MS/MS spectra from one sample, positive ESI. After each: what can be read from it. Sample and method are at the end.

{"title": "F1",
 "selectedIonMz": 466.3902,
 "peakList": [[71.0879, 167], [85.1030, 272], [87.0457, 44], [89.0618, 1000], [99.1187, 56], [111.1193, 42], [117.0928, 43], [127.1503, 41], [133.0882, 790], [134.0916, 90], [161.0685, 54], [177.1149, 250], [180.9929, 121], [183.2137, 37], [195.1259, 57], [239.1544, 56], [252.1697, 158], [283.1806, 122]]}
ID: Fragments with one fitting formula: 99.1187 C7H15+, 89.0618 C4H9O2+, 85.1030 C6H13+. Commonly read as 89.0618 (polyethylene glycol unit), though other structures fit. Elutes at 451 s.

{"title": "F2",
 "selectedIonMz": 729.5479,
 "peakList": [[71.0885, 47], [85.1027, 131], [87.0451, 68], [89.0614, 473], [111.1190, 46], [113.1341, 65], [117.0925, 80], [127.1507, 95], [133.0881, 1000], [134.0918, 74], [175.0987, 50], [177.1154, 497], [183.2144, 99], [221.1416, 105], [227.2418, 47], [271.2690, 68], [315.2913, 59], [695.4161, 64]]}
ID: Fragments with one fitting formula: 113.1341 C8H17+, 89.0614 C4H9O2+, 87.0451 C4H7O2+, 85.1027 C6H13+. Commonly read as 89.0614 (polyethylene glycol unit), though other structures fit. Elutes at 439 s.

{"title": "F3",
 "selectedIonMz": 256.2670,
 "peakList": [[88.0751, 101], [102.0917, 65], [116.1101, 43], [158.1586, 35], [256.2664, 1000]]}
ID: Likely formula C16H33NO ([M+H]+, ion C16H34NO+). A better scan would help confirm this. Confidence 0.78. Elutes at 469 s.
Peaks:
88.0751: C4H10NO+ loss of C12H24
102.0917: C5H12NO+ loss of C11H22
256.2664: C16H34NO+ precursor
Chance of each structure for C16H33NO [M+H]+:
0.35 N-octyloctanamide, CCCCCCCCNC(=O)CCCCCCC
0.05 Palmitamide, CCCCCCCCCCCCCCCC(N)=O
0.05 N-dodecylbutanamide, CCCCCCCCCCCCNC(=O)CCC
0.04 N-tetradecylacetamide, CCCCCCCCCCCCCCNC(C)=O
0.51 none of these

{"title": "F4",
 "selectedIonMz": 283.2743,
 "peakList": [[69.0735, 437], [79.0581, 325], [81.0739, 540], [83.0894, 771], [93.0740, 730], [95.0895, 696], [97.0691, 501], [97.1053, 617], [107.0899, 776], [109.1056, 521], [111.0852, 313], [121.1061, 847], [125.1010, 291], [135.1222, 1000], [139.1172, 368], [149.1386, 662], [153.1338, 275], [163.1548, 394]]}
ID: No confident match or formula. Elutes at 430 s.

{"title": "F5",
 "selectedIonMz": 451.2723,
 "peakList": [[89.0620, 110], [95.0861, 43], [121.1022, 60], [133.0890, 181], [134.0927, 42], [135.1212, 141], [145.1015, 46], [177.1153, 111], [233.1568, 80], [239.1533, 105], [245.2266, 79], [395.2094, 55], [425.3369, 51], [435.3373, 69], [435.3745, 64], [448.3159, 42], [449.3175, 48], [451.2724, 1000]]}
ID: Best ion formula, uncertain: C23H40NaO7+. This ion alone may not settle the call. Elutes at 474 s.

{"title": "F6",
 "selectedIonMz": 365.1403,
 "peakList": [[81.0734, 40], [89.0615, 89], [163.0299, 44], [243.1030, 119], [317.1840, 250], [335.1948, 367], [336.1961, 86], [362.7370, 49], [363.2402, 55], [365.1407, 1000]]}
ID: Best ion formula, uncertain: C20H22NaO5+. A better scan would help confirm this. Elutes at 462 s.

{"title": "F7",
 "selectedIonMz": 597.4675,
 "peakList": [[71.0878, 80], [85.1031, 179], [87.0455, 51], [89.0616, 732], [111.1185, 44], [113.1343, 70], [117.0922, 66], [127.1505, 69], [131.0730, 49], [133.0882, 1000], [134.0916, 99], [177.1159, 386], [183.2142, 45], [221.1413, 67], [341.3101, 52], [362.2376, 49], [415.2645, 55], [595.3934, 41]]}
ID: Fragments with one fitting formula: 113.1343 C8H17+, 89.0616 C4H9O2+, 87.0455 C4H7O2+, 85.1031 C6H13+. Commonly read as 89.0616 (polyethylene glycol unit), though other structures fit. Elutes at 439 s.

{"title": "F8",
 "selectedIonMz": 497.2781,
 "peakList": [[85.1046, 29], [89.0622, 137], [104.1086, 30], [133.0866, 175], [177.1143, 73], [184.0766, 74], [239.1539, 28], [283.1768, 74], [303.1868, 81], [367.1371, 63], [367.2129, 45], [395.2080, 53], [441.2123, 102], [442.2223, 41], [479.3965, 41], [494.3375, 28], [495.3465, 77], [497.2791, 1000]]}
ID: Mass differences fit C4H8 to 441.2123. Fragments with one fitting formula: 104.1086 C5H14NO+. Commonly read as 104.1086 (choline), though other structures fit. Elutes at 464 s.

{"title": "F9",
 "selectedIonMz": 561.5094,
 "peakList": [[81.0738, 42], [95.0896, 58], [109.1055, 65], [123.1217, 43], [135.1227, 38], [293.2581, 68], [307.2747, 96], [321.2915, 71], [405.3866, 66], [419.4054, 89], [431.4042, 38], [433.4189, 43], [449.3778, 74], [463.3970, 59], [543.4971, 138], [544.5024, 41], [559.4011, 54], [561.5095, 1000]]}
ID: Mass differences fit H2O to 543.4971. Candidate ion formulas, none certain: C34H65N4O2+ 0.26. Elutes at 410 s.

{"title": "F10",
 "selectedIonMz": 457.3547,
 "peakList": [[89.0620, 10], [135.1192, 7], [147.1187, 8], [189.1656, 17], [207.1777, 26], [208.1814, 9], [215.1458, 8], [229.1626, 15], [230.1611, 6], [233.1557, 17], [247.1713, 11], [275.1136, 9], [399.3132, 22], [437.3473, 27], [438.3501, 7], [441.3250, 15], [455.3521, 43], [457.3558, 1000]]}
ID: Best ion formula, uncertain: C24H50NaO6+. This ion alone may not settle the call. Elutes at 455 s.

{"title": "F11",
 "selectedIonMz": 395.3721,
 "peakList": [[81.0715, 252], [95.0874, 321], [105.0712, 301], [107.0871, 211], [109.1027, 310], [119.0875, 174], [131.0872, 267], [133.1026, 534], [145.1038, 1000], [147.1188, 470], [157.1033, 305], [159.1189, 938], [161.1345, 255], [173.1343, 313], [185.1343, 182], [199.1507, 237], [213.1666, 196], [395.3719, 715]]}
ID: Best ion formula, uncertain: C29H47+. Class: Steroids and steroid derivatives. A better scan would help confirm this. Confidence 0.89. Elutes at 467 s.
Peaks:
81.0715: C6H9+
95.0874: C7H11+
105.0712: C8H9+
107.0871: C8H11+
109.1027: C8H13+
119.0875: C9H11+
131.0872: C10H11+
133.1026: C10H13+
147.1188: C11H15+
157.1033: C12H13+
159.1189: C12H15+
161.1345: C12H17+
173.1343: C13H17+
185.1343: C14H17+
199.1507: C15H19+ loss of C14H28
213.1666: C16H21+ loss of C13H26
395.3719: C29H47+ precursor

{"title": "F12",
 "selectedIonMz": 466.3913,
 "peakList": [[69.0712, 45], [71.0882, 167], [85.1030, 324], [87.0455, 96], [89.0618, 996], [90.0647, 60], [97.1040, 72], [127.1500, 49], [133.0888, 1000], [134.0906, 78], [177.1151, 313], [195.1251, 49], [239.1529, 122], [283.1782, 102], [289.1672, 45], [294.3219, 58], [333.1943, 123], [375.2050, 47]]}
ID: Fragments with one fitting formula: 89.0618 C4H9O2+, 87.0455 C4H7O2+, 85.1030 C6H13+. Commonly read as 89.0618 (polyethylene glycol unit), though other structures fit. Elutes at 442 s.

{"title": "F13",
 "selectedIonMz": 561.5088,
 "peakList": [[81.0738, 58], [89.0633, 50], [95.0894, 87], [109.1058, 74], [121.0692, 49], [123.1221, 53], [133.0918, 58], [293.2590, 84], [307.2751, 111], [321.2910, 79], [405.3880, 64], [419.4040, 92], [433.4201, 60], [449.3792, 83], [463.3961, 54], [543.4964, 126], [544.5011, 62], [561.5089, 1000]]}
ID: Mass differences fit H2O to 543.4964. Candidate ion formulas, none certain: C34H65N4O2+ 0.18. Elutes at 414 s.

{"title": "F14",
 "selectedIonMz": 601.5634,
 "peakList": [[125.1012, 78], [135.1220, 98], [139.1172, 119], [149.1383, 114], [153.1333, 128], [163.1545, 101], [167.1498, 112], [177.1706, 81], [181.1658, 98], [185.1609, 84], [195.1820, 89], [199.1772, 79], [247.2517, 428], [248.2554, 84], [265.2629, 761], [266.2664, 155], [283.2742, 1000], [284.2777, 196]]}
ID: Fragments with one fitting formula: 163.1545 C6H19N4O+, 149.1383 C5H17N4O+. Elutes at 430 s.

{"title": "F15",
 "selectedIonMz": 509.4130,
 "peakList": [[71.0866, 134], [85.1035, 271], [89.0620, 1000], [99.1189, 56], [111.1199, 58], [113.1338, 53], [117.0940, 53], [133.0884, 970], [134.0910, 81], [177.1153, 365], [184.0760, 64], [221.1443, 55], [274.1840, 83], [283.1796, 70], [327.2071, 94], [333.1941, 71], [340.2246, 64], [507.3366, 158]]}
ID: Fragments with one fitting formula: 113.1338 C8H17+, 99.1189 C7H15+, 71.0866 C5H11+. Elutes at 438 s.

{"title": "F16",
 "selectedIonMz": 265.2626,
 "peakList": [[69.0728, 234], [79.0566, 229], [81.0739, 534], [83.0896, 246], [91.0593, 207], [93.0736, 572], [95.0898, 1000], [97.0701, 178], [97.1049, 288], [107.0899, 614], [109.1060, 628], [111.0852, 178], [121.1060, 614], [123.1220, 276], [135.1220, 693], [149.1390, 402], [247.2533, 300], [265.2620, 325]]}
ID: Best ion formula, uncertain: C17H33N2+. Much of the strong signal is not assigned to this ion. Elutes at 432 s.

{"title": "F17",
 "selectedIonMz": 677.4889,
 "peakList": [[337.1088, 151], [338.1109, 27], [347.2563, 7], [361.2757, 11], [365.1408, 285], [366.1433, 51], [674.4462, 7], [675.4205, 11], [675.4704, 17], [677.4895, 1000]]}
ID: Best ion formula, uncertain: C34H70NaO11+. This ion alone may not settle the call. Elutes at 469 s.

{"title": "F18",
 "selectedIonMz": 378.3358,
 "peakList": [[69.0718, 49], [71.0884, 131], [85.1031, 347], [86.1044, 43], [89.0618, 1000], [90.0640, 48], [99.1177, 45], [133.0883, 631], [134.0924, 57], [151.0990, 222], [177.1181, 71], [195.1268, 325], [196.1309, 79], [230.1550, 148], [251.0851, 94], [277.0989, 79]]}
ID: Fragments with one fitting formula: 89.0618 C4H9O2+, 85.1031 C6H13+. Commonly read as 89.0618 (polyethylene glycol unit), though other structures fit. Elutes at 446 s.

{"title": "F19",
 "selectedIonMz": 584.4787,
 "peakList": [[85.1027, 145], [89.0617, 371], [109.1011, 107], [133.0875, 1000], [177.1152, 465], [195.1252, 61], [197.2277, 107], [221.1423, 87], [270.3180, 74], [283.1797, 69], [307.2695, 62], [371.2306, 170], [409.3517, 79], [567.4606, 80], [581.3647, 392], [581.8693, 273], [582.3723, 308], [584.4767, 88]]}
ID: Best ion formula, uncertain: C30H66NO9+. A better scan would help confirm this. Confidence 0.67. Elutes at 473 s.
Peaks:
85.1027: C6H13+
89.0617: C4H9O2+
109.1011: C8H13+
133.0875: C6H13O3+
197.2277: C14H29+
270.3180: C18H40N+
371.2306: C16H35O9+
584.4767: C30H66NO9+ precursor

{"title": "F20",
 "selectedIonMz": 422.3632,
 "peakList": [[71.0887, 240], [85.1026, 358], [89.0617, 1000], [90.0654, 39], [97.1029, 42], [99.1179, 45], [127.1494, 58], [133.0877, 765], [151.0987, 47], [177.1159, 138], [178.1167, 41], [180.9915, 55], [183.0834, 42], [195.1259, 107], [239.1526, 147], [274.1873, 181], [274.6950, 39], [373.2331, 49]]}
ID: Fragments with one fitting formula: 127.1494 C9H19+, 89.0617 C4H9O2+, 85.1026 C6H13+. Commonly read as 89.0617 (polyethylene glycol unit), though other structures fit. Elutes at 445 s.

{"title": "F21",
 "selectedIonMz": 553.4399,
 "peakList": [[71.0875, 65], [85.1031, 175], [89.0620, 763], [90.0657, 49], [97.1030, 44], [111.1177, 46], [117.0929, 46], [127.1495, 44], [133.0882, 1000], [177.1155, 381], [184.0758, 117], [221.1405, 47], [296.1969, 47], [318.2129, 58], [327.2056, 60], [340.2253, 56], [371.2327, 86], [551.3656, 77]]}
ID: Best ion formula, uncertain: C28H61N2O8+. This ion alone may not settle the call. Confidence 0.87. Elutes at 438 s.
Peaks:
71.0875: C5H11+
85.1031: C6H13+
97.1030: C7H13+
111.1177: C8H15+
117.0929: C6H13O2+
127.1495: C9H19+
184.0758: C12H10NO+
327.2056: C14H31O8+

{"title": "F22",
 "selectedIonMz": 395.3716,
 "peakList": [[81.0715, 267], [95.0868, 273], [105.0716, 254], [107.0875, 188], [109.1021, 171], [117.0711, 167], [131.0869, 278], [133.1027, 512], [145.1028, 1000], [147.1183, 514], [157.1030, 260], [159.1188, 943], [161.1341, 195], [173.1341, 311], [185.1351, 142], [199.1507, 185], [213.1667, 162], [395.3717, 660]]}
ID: Best ion formula, uncertain: C29H47+. A better scan would help confirm this. Confidence 0.73. Elutes at 474 s.
Peaks:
81.0715: C6H9+
95.0868: C7H11+
105.0716: C8H9+
107.0875: C8H11+
109.1021: C8H13+
117.0711: C9H9+
131.0869: C10H11+
133.1027: C10H13+
145.1028: C11H13+
147.1183: C11H15+
157.1030: C12H13+
159.1188: C12H15+
161.1341: C12H17+
173.1341: C13H17+
185.1351: C14H17+
199.1507: C15H19+ loss of C14H28
213.1667: C16H21+ loss of C13H26
395.3717: C29H47+ precursor

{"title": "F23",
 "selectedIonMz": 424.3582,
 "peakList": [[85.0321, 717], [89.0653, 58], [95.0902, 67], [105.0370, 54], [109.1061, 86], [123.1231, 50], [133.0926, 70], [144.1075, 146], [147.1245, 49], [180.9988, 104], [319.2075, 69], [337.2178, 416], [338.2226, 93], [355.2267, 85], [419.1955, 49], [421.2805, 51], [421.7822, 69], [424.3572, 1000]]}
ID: Fragments with one fitting formula: 147.1245 C5H15N4O+. Elutes at 414 s.

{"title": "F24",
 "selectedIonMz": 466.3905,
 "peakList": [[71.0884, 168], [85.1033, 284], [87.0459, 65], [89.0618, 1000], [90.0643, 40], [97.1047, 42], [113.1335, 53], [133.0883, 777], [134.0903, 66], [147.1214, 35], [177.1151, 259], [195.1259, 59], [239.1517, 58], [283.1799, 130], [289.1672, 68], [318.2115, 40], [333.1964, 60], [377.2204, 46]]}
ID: Fragments with one fitting formula: 113.1335 C8H17+, 89.0618 C4H9O2+, 87.0459 C4H7O2+, 85.1033 C6H13+. Commonly read as 89.0618 (polyethylene glycol unit), though other structures fit. Elutes at 443 s.

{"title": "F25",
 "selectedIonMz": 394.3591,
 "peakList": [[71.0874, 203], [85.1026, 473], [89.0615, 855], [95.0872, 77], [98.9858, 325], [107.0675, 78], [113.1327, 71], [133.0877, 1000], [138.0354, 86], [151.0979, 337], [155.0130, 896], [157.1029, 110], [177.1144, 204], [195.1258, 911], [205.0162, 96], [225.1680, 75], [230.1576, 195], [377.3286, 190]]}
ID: Fragments with one fitting formula: 113.1327 C8H17+, 95.0872 C7H11+, 89.0615 C4H9O2+, 85.1026 C6H13+, 71.0874 C5H11+. Commonly read as 89.0615 (polyethylene glycol unit), though other structures fit. Elutes at 451 s.

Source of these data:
Source: Homo sapiens
Mass spectrometer: maXis
Preparation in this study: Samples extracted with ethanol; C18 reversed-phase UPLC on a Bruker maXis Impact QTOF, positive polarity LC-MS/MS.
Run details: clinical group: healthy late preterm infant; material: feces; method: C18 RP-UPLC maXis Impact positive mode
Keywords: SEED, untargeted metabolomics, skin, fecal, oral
